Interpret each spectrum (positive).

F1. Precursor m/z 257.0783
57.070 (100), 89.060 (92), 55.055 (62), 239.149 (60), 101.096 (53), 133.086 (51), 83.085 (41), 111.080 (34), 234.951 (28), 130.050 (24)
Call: Formula candidates: C8H18O7P+ (70% of fragment height); C13H14NaO4+ (66% of fragment height). By mass alone: 133.086 C6H13O3+, 130.050 C5H8NO3+, 111.080 C7H11O+, 101.096 C6H13O+, 89.060 C4H9O2+, 83.085 C6H11+, 57.070 C4H9+, 55.055 C4H7+. Possible markers: 133.086 (polyethylene glycol unit), 89.060 (polyethylene glycol unit). RT 1.1 min.

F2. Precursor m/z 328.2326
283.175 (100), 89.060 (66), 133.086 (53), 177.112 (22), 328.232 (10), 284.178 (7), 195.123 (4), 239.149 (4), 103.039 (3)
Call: Tentatively CCOCCOCCOCCOCCOCCOCCO (C14H30O7, [M+NH4]+). Class: Organooxygen compounds. Estimated probability 0.63. RT 1.1 min.
Chance of each structure for C14H30O7 [M+NH4]+: 0.63 CCOCCOCCOCCOCCOCCOCCO | 0.37 other
Peaks: 328.232 C14H34NO7+ (precursor) | 283.175 C12H27O7+ (loss of C2H7N) | 195.123 C8H19O5+ | 177.112 C8H17O4+ | 133.086 C6H13O3+ | 89.060 C4H9O2+

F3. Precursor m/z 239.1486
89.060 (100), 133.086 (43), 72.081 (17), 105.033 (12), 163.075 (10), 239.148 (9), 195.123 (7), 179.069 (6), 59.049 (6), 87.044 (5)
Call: [M+H]+ of C10H22O6, probably pentaethylene glycol, OCCOCCOCCOCCOCCO. Estimated probability 0.84. RT 1.2 min.
Chance of each structure for C10H22O6 [M+H]+: 0.84 pentaethylene glycol, OCCOCCOCCOCCOCCO | 0.16 other
Peaks: 239.148 C10H23O6+ (precursor) | 195.123 C8H19O5+ (loss of C2H4O) | 133.086 C6H13O3+ (*CCOCCOCCO) | 105.033 C7H5O+ | 89.060 C4H9O2+ (*CCOCCO) | 87.044 C4H7O2+ | 59.049 C3H7O+

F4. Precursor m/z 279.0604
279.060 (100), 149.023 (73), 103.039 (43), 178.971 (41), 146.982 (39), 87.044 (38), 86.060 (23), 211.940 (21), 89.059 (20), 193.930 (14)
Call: By mass alone: 103.039 C4H7O3+, 89.059 C4H9O2+, 87.044 C4H7O2+, 86.060 C4H8NO+. Possible markers: 89.059 (polyethylene glycol unit). RT 1.3 min.

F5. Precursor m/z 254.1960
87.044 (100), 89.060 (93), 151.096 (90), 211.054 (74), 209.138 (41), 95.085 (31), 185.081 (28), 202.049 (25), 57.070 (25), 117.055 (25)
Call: Ion C11H28NO5+, likely [M+NH4]+ of C11H24O5; structure open. Estimated probability 0.77. RT 1.3 min.
Peaks: 209.138 C9H21O5+ (loss of C2H7N) | 151.096 C6H15O4+ | 117.055 C5H9O3+ | 95.085 C7H11+ | 89.060 C4H9O2+ | 87.044 C4H7O2+ | 57.070 C4H9+

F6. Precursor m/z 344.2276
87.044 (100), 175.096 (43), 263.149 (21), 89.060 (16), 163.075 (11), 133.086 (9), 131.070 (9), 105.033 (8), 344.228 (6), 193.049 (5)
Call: [M+NH4]+ of C14H30O8, probably heptaethylene glycol, OCCOCCOCCOCCOCCOCCOCCO. Estimated probability 0.72. RT 1.2 min.
Chance of each structure for C14H30O8 [M+NH4]+: 0.72 heptaethylene glycol, OCCOCCOCCOCCOCCOCCOCCO | 0.28 other
Peaks: 344.228 C14H34NO8+ (precursor) | 263.149 C12H23O6+ (loss of C2H11NO2) | 175.096 C8H15O4+ | 163.075 C10H11O2+ | 133.086 C6H13O3+ (*CCOCCOCCO) | 131.070 C6H11O3+ | 105.033 C7H5O+ | 89.060 C4H9O2+ (*CCOCCO) | 87.044 C4H7O2+

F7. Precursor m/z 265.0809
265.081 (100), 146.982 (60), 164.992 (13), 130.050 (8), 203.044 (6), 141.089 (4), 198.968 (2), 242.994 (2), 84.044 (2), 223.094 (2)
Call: [M+Na]+ of C8H19O6P; a weak lead is 2-butoxyethyl 2-hydroxyethyl hydrogen phosphate, CCCCOCCOP(=O)(O)OCCO or something close to it. Estimated probability 0.51. RT 1.3 min.
Chance of each structure for C8H19O6P [M+Na]+: 0.42 2-butoxyethyl 2-hydroxyethyl hydrogen phosphate, CCCCOCCOP(=O)(O)OCCO | 0.58 other
Peaks: 265.081 C8H19NaO6P+ (precursor) | 203.044 C6H13NaO4P+ (loss of C2H6O2) | 164.992 C2H7NaO5P+ | 146.982 C2H5NaO4P+ | 141.089 C6H14NaO2+

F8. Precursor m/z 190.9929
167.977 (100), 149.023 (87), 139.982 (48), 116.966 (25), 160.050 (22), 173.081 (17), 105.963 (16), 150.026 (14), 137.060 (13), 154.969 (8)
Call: Likely inorganic or metal-containing ion. Estimated probability 0.80. RT 1.2 min.

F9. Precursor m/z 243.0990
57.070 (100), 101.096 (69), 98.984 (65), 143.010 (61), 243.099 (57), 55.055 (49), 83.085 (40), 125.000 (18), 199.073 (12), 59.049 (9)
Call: [M+H]+ of C8H19O6P, probably 2-butoxyethyl 2-hydroxyethyl hydrogen phosphate, CCCCOCCOP(=O)(O)OCCO. Estimated probability 0.70. RT 1.1 min.
Chance of each structure for C8H19O6P [M+H]+: 0.70 2-butoxyethyl 2-hydroxyethyl hydrogen phosphate, CCCCOCCOP(=O)(O)OCCO | 0.05 2-(2-butoxyethoxy)ethyl dihydrogen phosphate, CCCCOCCOCCOP(=O)(O)O | 0.25 other
Peaks: 243.099 C8H20O6P+ (precursor) | 199.073 C6H16O5P+ (loss of C2H4O) | 143.010 C2H8O5P+ | 125.000 C2H6O4P+ | 101.096 C6H13O+ (*CCOCCCC) | 98.984 H4O4P+ | 83.085 C6H11+ | 59.049 C3H7O+ | 57.070 C4H9+ (*CCCC) | 55.055 C4H7+

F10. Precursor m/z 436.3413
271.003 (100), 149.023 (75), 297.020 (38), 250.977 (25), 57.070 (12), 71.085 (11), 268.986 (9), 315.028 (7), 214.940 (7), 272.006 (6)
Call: Ion C26H46NO4+, likely [M+NH4]+ of C26H42O4; structure open. Some main peaks are unassigned, so the spectrum may be mixed. RT 1.1 min.

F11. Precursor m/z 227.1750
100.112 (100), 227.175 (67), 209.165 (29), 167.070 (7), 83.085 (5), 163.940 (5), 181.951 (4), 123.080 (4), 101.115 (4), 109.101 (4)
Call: Ion C12H23N2O2+, likely [M+H]+ of C12H22N2O2; structure open. Estimated probability 0.82. RT 1.2 min.
Chance of each structure for C12H22N2O2 [M+H]+: 0.24 1,8-diazacyclotetradecane-2,7-dione, O=C1CCCCC(=O)NCCCCCCN1 | 0.76 other
Peaks: 227.175 C12H23N2O2+ (precursor) | 209.165 C12H21N2O+ (loss of H2O) | 123.080 C8H11O+ | 100.112 C6H14N+ | 83.085 C6H11+

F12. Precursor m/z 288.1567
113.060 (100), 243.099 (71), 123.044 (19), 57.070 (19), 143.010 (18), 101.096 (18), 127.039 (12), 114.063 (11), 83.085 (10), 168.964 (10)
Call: Tentative composition C15H23NNaO3+. This ion alone may not settle the call. Estimated probability 0.51. RT 1.3 min.
Peaks: 243.099 C13H16NaO3+ (loss of C2H7N) | 143.010 C7H4NaO2+ | 127.039 C6H7O3+ | 123.044 C7H7O2+ | 113.060 C6H9O2+ | 101.096 C6H13O+ | 83.085 C6H11+ | 57.070 C4H9+

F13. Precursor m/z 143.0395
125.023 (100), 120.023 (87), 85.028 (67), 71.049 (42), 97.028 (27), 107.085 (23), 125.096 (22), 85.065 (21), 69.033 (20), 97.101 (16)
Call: By mass alone: 71.049 C4H7O+, 69.033 C4H5O+. RT 1.2 min.

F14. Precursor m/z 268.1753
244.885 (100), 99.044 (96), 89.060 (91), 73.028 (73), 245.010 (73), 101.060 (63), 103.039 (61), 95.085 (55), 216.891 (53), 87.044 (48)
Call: Ion C11H26NO6+, likely [M+NH4]+ of C11H22O6; structure open. A better scan would help confirm this. Estimated probability 0.72. RT 1.1 min.
Peaks: 103.039 C4H7O3+ | 101.060 C5H9O2+ | 99.044 C5H7O2+ | 95.085 C7H11+ | 89.060 C4H9O2+ | 87.044 C4H7O2+ | 73.028 C3H5O2+

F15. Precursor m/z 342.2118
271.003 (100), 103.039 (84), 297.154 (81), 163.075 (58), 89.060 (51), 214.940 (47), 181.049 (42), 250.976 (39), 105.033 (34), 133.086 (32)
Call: Ion C14H32NO8+, likely [M+NH4]+ of C14H28O8; structure open. Estimated probability 0.93. RT 1.3 min.
Peaks: 297.154 C12H25O8+ (loss of C2H7N) | 181.049 C9H9O4+ | 163.075 C10H11O2+ | 133.086 C6H13O3+ | 105.033 C7H5O+ | 103.039 C4H7O3+ | 89.060 C4H9O2+

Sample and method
Source given for the study: built environment
MS platform: Q Exactive
Preparation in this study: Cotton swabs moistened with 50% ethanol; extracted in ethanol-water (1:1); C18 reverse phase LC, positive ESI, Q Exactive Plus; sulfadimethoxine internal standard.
Run details: setting: research building; extract: 50% ethanol; method: C18 positive ESI Q Exactive Plus; surface location: floor_Lab; material: linoleum surface swab
Title: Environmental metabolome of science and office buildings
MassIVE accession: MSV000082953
